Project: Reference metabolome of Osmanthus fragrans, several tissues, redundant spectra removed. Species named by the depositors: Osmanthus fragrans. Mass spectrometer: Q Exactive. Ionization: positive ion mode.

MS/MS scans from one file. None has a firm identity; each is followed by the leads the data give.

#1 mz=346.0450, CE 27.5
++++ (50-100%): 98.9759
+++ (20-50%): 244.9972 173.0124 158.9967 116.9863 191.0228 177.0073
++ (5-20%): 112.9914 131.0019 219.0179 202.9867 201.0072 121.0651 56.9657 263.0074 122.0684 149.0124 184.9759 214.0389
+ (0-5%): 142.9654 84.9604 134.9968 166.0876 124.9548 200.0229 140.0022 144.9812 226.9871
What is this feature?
Reads as metal adduct ion. Estimated probability 0.80.

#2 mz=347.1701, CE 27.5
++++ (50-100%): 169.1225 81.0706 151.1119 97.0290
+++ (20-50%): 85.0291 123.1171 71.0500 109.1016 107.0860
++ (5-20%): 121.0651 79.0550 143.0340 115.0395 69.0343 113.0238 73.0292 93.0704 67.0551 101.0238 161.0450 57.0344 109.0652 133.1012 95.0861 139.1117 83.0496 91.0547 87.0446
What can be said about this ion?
Ion C16H27O8+, likely [M+H]+ of C16H26O8; structure open. Estimated probability 0.79.
Peak assignments: 57.0344: C3H5O+ | 67.0551: C5H7+ | 69.0343: C4H5O+ | 71.0500: C4H7O+ | 73.0292: C3H5O2+ | 79.0550: C6H7+ | 81.0706: C6H9+ | 83.0496: C5H7O+ | 85.0291: C4H5O2+ | 87.0446: C4H7O2+ | 91.0547: C7H7+ | 93.0704: C7H9+ | 95.0861: C7H11+ | 97.0290: C5H5O2+ | 101.0238: C4H5O3+ | 107.0860: C8H11+ | 109.0652: C7H9O+ | 109.1016: C8H13+ | 113.0238: C5H5O3+ | 115.0395: C5H7O3+ | 121.0651: C8H9O+ | 123.1171: C9H15+ | 133.1012: C10H13+ | 139.1117: C9H15O+ | 143.0340: C6H7O4+ | 151.1119: C10H15O+ | 161.0450: C6H9O5+ | 169.1225: C10H17O2+

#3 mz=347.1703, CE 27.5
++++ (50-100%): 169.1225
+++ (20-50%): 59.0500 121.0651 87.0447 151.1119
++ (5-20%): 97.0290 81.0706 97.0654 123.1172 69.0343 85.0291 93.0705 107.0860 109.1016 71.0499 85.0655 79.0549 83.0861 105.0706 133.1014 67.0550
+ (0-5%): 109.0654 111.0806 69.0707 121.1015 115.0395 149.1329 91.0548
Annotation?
Ion C16H27O8+, likely [M+H]+ of C16H26O8; structure open. Estimated probability 0.80.
Peak assignments: 59.0500: C3H7O+ | 67.0550: C5H7+ | 69.0343: C4H5O+ | 71.0499: C4H7O+ | 79.0549: C6H7+ | 81.0706: C6H9+ | 83.0861: C6H11+ | 85.0291: C4H5O2+ | 85.0655: C5H9O+ | 87.0447: C4H7O2+ | 93.0705: C7H9+ | 97.0290: C5H5O2+ | 97.0654: C6H9O+ | 105.0706: C8H9+ | 107.0860: C8H11+ | 109.0654: C7H9O+ | 109.1016: C8H13+ | 111.0806: C7H11O+ | 121.0651: C8H9O+ | 123.1172: C9H15+ | 133.1014: C10H13+ | 151.1119: C10H15O+ | 169.1225: C10H17O2+

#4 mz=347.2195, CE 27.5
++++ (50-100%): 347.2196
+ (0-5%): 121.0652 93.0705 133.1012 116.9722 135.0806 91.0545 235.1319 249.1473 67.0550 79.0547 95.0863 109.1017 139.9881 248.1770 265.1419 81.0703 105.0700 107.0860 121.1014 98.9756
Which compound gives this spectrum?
Best ion formula, uncertain: C19H32NaO4+. Estimated probability 0.76.
Peak assignments: 67.0550: C5H7+ | 79.0547: C6H7+ | 81.0703: C6H9+ | 91.0545: C7H7+ | 93.0705: C7H9+ | 95.0863: C7H11+ | 105.0700: C8H9+ | 107.0860: C8H11+ | 109.1017: C8H13+ | 121.0652: C8H9O+ | 121.1014: C9H13+ | 133.1012: C10H13+ | 135.0806: C9H11O+ | 235.1319: C12H20NaO3+ | 248.1770: C16H24O2+• | 249.1473: C13H22NaO3+ loss of C6H10O | 265.1419: C13H22NaO4+ loss of C6H10 | 347.2196: C19H32NaO4+ precursor

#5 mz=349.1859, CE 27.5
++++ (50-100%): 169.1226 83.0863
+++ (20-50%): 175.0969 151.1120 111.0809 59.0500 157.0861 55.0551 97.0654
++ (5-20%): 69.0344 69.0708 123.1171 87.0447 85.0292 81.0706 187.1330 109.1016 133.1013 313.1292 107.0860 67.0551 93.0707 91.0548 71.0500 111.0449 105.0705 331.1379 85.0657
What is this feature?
Ion C16H29O8+, likely [M+H]+ of C16H28O8; structure open. Estimated probability 0.71.
Peak assignments: 55.0551: C4H7+ | 59.0500: C3H7O+ | 67.0551: C5H7+ | 69.0344: C4H5O+ | 69.0708: C5H9+ | 71.0500: C4H7O+ | 81.0706: C6H9+ | 83.0863: C6H11+ | 85.0292: C4H5O2+ | 85.0657: C5H9O+ | 87.0447: C4H7O2+ | 91.0548: C7H7+ | 93.0707: C7H9+ | 97.0654: C6H9O+ | 105.0705: C8H9+ | 107.0860: C8H11+ | 109.1016: C8H13+ | 111.0449: C6H7O2+ | 111.0809: C7H11O+ | 123.1171: C9H15+ | 133.1013: C10H13+ | 151.1120: C10H15O+ | 157.0861: C8H13O3+ | 169.1226: C10H17O2+ | 175.0969: C8H15O4+ | 187.1330: C10H19O3+

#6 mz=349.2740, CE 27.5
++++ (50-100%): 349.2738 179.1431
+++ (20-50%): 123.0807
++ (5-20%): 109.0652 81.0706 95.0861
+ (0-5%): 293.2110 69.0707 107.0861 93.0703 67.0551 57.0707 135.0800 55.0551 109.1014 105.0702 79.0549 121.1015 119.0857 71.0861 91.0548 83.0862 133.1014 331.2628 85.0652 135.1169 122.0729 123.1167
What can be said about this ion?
[M+H]+ of C22H36O3; a weak lead is 12,15-Epoxy-13,14-dimethyleicosa-10,12,14-trienoic acid, CCCCCc1oc(C=CCCCCCCCCC(=O)O)c(C)c1C or something close to it. Class: Fatty Acyls. Estimated probability 0.55.
Structure candidates for C22H36O3 [M+H]+, most likely first: 12,15-Epoxy-13,14-dimethyleicosa-10,12,14-trienoic acid, CCCCCc1oc(C=CCCCCCCCCC(=O)O)c(C)c1C 0.55 | something else 0.45
Peak assignments: 55.0551: C4H7+ | 57.0707: C4H9+ | 67.0551: C5H7+ | 69.0707: C5H9+ | 81.0706: C6H9+ | 93.0703: C7H9+ | 95.0861: C7H11+ | 105.0702: C8H9+ | 107.0861: C8H11+ | 109.0652: C7H9O+ | 109.1014: C8H13+ | 123.0807: C8H11O+ | 135.0800: C9H11O+ | 179.1431: C12H19O+ | 293.2110: C18H29O3+ loss of C4H8 | 349.2738: C22H37O3+ precursor

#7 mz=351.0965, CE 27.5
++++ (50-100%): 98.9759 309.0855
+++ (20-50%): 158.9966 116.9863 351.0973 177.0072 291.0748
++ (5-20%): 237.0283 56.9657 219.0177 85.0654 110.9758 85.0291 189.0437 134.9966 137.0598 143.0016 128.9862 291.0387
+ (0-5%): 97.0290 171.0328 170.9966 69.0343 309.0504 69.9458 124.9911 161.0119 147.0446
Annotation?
Likely calcium adduct ion: CaC12H23O9+. Estimated probability 0.72.

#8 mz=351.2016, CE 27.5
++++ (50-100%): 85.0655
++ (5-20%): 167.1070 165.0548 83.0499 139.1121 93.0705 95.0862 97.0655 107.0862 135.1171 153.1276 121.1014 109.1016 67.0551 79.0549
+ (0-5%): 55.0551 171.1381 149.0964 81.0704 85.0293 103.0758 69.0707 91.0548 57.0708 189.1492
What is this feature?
Ion C16H31O8+, likely [M+H]+ of C16H30O8; structure open. Estimated probability 0.80.
Peak assignments: 55.0551: C4H7+ | 67.0551: C5H7+ | 79.0549: C6H7+ | 83.0499: C5H7O+ | 85.0655: C5H9O+ | 93.0705: C7H9+ | 95.0862: C7H11+ | 97.0655: C6H9O+ | 107.0862: C8H11+ | 109.1016: C8H13+ | 121.1014: C9H13+ | 135.1171: C10H15+ | 139.1121: C9H15O+ | 149.0964: C10H13O+ | 153.1276: C10H17O+ | 165.0548: C9H9O3+ | 167.1070: C10H15O2+ | 171.1381: C10H19O2+

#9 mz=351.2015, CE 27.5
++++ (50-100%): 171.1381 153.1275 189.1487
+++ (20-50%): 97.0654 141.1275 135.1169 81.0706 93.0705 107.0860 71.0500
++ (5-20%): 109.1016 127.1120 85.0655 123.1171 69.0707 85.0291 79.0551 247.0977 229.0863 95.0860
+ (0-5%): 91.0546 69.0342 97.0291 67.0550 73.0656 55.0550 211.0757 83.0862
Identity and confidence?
Ion C16H31O8+, likely [M+H]+ of C16H30O8; structure open. Estimated probability 0.80.
Peak assignments: 69.0342: C4H5O+ | 69.0707: C5H9+ | 71.0500: C4H7O+ | 79.0551: C6H7+ | 81.0706: C6H9+ | 85.0291: C4H5O2+ | 85.0655: C5H9O+ | 91.0546: C7H7+ | 93.0705: C7H9+ | 95.0860: C7H11+ | 97.0654: C6H9O+ | 107.0860: C8H11+ | 109.1016: C8H13+ | 123.1171: C9H15+ | 127.1120: C8H15O+ | 135.1169: C10H15+ | 141.1275: C9H17O+ | 153.1275: C10H17O+ | 171.1381: C10H19O2+ | 189.1487: C10H21O3+

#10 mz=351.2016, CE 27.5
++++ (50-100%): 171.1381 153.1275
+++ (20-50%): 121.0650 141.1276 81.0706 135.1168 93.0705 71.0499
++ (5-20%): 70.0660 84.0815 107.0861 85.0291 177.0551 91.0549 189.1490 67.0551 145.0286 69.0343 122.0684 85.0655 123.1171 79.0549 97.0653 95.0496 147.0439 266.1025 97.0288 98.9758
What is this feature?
Neutral losses: C6H10O5 to 189.1490, C6H12O6 to 171.1381. Fragments with one fitting formula: 171.1381 C10H19O2+, 153.1275 C10H17O+, 141.1276 C9H17O+, 135.1168 C10H15+, 123.1171 C9H15+, 121.0650 C8H9O+, 107.0861 C8H11+, 97.0653 C6H9O+, 97.0288 C5H5O2+, 95.0496 C6H7O+, 93.0705 C7H9+, 91.0549 C7H7+, 85.0655 C5H9O+, 85.0291 C4H5O2+, 84.0815 C5H10N+, 81.0706 C6H9+, 79.0549 C6H7+.

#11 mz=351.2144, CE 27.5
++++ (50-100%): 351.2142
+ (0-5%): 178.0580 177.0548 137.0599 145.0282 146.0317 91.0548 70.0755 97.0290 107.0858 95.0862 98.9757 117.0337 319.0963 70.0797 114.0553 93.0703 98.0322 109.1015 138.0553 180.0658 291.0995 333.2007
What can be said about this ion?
Fragments with one fitting formula: 138.0553 C7H8NO2+, 114.0553 C5H8NO2+, 109.1015 C8H13+, 107.0858 C8H11+, 97.0290 C5H5O2+, 95.0862 C7H11+, 93.0703 C7H9+, 91.0548 C7H7+.

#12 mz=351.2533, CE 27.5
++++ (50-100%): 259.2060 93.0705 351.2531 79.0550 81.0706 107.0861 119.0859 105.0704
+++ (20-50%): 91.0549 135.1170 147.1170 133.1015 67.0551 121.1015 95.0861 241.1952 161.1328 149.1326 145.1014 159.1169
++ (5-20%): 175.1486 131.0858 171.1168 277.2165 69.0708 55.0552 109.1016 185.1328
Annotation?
Ion C21H35O4+, likely [M+H]+ of C21H34O4; structure open. Estimated probability 0.93.
Peak assignments: 55.0552: C4H7+ | 67.0551: C5H7+ | 69.0708: C5H9+ | 79.0550: C6H7+ | 81.0706: C6H9+ | 91.0549: C7H7+ | 93.0705: C7H9+ | 95.0861: C7H11+ | 105.0704: C8H9+ | 107.0861: C8H11+ | 109.1016: C8H13+ | 119.0859: C9H11+ | 121.1015: C9H13+ | 131.0858: C10H11+ | 133.1015: C10H13+ | 135.1170: C10H15+ | 145.1014: C11H13+ | 147.1170: C11H15+ | 149.1326: C11H17+ | 159.1169: C12H15+ | 161.1328: C12H17+ | 171.1168: C13H15+ | 175.1486: C13H19+ | 185.1328: C14H17+ | 241.1952: C18H25+ | 259.2060: C18H27O+ loss of C3H8O3 | 277.2165: C18H29O2+ loss of C3H6O2 | 351.2531: C21H35O4+ precursor

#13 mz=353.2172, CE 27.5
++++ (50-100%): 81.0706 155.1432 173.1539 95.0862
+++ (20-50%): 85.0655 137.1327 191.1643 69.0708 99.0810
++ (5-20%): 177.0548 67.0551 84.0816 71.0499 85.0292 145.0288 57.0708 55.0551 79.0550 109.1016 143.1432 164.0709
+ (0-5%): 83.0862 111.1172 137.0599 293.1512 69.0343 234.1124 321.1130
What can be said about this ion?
Neutral losses: C6H10O5 to 191.1643, C6H12O6 to 173.1539. Fragments with one fitting formula: 173.1539 C10H21O2+, 155.1432 C10H19O+, 143.1432 C9H19O+, 137.1327 C10H17+, 109.1016 C8H13+, 99.0810 C6H11O+, 95.0862 C7H11+, 85.0655 C5H9O+, 81.0706 C6H9+.

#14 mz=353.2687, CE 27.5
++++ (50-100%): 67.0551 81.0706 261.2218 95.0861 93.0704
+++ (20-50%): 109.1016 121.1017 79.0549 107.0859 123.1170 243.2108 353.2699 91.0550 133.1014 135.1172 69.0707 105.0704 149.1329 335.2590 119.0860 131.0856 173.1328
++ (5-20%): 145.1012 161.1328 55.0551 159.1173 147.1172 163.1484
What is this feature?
A weak lead: MG 18:3, C21H36O4, [M+H]+. Estimated probability 0.57.
Peak assignments: 55.0551: C4H7+ | 67.0551: C5H7+ | 69.0707: C5H9+ | 79.0549: C6H7+ | 81.0706: C6H9+ | 91.0550: C7H7+ | 93.0704: C7H9+ | 95.0861: C7H11+ | 105.0704: C8H9+ | 107.0859: C8H11+ | 109.1016: C8H13+ | 119.0860: C9H11+ | 121.1017: C9H13+ | 123.1170: C9H15+ | 131.0856: C10H11+ | 133.1014: C10H13+ | 135.1172: C10H15+ | 145.1012: C11H13+ | 147.1172: C11H15+ | 149.1329: C11H17+ | 159.1173: C12H15+ | 161.1328: C12H17+ | 163.1484: C12H19+ | 173.1328: C13H17+ | 243.2108: C18H27+ | 261.2218: C18H29O+ loss of C3H8O3 | 335.2590: C21H35O3+ loss of H2O | 353.2699: C21H37O4+ precursor

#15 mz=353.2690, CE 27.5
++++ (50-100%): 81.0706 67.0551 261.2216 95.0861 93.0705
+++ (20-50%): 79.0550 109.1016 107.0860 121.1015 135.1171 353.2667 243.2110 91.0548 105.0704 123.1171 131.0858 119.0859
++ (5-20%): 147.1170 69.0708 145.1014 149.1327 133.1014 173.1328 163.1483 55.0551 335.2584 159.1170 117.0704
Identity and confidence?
A weak lead: MG 18:3, C21H36O4, [M+H]+. Estimated probability 0.57.
Peak assignments: 55.0551: C4H7+ | 67.0551: C5H7+ | 69.0708: C5H9+ | 79.0550: C6H7+ | 81.0706: C6H9+ | 91.0548: C7H7+ | 93.0705: C7H9+ | 95.0861: C7H11+ | 105.0704: C8H9+ | 107.0860: C8H11+ | 109.1016: C8H13+ | 117.0704: C9H9+ | 119.0859: C9H11+ | 121.1015: C9H13+ | 123.1171: C9H15+ | 131.0858: C10H11+ | 133.1014: C10H13+ | 135.1171: C10H15+ | 145.1014: C11H13+ | 147.1170: C11H15+ | 149.1327: C11H17+ | 159.1170: C12H15+ | 163.1483: C12H19+ | 173.1328: C13H17+ | 243.2110: C18H27+ | 261.2216: C18H29O+ loss of C3H8O3 | 335.2584: C21H35O3+ loss of H2O | 353.2667: C21H37O4+ precursor

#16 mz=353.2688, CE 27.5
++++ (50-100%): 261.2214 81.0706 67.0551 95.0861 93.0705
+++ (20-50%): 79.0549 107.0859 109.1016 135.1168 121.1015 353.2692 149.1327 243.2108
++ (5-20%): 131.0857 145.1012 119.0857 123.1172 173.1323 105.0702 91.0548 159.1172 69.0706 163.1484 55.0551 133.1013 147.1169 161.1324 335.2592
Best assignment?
A weak lead: MG 18:3, C21H36O4, [M+H]+. Estimated probability 0.57.
Peak assignments: 55.0551: C4H7+ | 67.0551: C5H7+ | 69.0706: C5H9+ | 79.0549: C6H7+ | 81.0706: C6H9+ | 91.0548: C7H7+ | 93.0705: C7H9+ | 95.0861: C7H11+ | 105.0702: C8H9+ | 107.0859: C8H11+ | 109.1016: C8H13+ | 119.0857: C9H11+ | 121.1015: C9H13+ | 123.1172: C9H15+ | 131.0857: C10H11+ | 133.1013: C10H13+ | 135.1168: C10H15+ | 145.1012: C11H13+ | 147.1169: C11H15+ | 149.1327: C11H17+ | 159.1172: C12H15+ | 161.1324: C12H17+ | 163.1484: C12H19+ | 173.1323: C13H17+ | 243.2108: C18H27+ | 261.2214: C18H29O+ loss of C3H8O3 | 335.2592: C21H35O3+ loss of H2O | 353.2692: C21H37O4+ precursor

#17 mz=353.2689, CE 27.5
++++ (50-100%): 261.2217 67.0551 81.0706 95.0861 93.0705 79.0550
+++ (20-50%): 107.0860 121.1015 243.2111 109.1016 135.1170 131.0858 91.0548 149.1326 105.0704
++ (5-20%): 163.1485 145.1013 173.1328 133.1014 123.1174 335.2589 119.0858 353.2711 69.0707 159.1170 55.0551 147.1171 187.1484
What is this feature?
A weak lead: MG 18:3, C21H36O4, [M+H]+. Estimated probability 0.57.
Peak assignments: 55.0551: C4H7+ | 67.0551: C5H7+ | 69.0707: C5H9+ | 79.0550: C6H7+ | 81.0706: C6H9+ | 91.0548: C7H7+ | 93.0705: C7H9+ | 95.0861: C7H11+ | 105.0704: C8H9+ | 107.0860: C8H11+ | 109.1016: C8H13+ | 119.0858: C9H11+ | 121.1015: C9H13+ | 123.1174: C9H15+ | 131.0858: C10H11+ | 133.1014: C10H13+ | 135.1170: C10H15+ | 145.1013: C11H13+ | 147.1171: C11H15+ | 149.1326: C11H17+ | 159.1170: C12H15+ | 163.1485: C12H19+ | 173.1328: C13H17+ | 187.1484: C14H19+ | 243.2111: C18H27+ | 261.2217: C18H29O+ loss of C3H8O3 | 335.2589: C21H35O3+ loss of H2O | 353.2711: C21H37O4+ precursor

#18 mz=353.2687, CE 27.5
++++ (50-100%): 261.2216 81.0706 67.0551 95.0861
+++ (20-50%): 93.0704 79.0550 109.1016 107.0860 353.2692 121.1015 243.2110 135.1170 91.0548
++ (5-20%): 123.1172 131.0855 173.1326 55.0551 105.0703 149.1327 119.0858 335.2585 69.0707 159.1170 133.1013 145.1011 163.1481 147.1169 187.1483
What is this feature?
A weak lead: MG 18:3, C21H36O4, [M+H]+. Estimated probability 0.57.
Peak assignments: 55.0551: C4H7+ | 67.0551: C5H7+ | 69.0707: C5H9+ | 79.0550: C6H7+ | 81.0706: C6H9+ | 91.0548: C7H7+ | 93.0704: C7H9+ | 95.0861: C7H11+ | 105.0703: C8H9+ | 107.0860: C8H11+ | 109.1016: C8H13+ | 119.0858: C9H11+ | 121.1015: C9H13+ | 123.1172: C9H15+ | 131.0855: C10H11+ | 133.1013: C10H13+ | 135.1170: C10H15+ | 145.1011: C11H13+ | 147.1169: C11H15+ | 149.1327: C11H17+ | 159.1170: C12H15+ | 163.1481: C12H19+ | 173.1326: C13H17+ | 187.1483: C14H19+ | 243.2110: C18H27+ | 261.2216: C18H29O+ loss of C3H8O3 | 335.2585: C21H35O3+ loss of H2O | 353.2692: C21H37O4+ precursor

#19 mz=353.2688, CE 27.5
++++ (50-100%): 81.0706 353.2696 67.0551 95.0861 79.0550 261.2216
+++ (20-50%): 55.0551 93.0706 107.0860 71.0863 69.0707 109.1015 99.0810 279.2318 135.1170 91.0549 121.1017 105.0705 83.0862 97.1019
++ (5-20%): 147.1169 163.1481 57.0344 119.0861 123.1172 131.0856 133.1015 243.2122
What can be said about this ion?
A weak lead: MG 18:3, C21H36O4, [M+H]+. Estimated probability 0.56.
Peak assignments: 55.0551: C4H7+ | 57.0344: C3H5O+ | 67.0551: C5H7+ | 69.0707: C5H9+ | 71.0863: C5H11+ | 79.0550: C6H7+ | 81.0706: C6H9+ | 83.0862: C6H11+ | 91.0549: C7H7+ | 93.0706: C7H9+ | 95.0861: C7H11+ | 97.1019: C7H13+ | 99.0810: C6H11O+ | 105.0705: C8H9+ | 107.0860: C8H11+ | 109.1015: C8H13+ | 119.0861: C9H11+ | 121.1017: C9H13+ | 123.1172: C9H15+ | 131.0856: C10H11+ | 133.1015: C10H13+ | 135.1170: C10H15+ | 147.1169: C11H15+ | 163.1481: C12H19+ | 243.2122: C18H27+ | 261.2216: C18H29O+ loss of C3H8O3 | 279.2318: C18H31O2+ loss of C3H6O2 | 353.2696: C21H37O4+ precursor
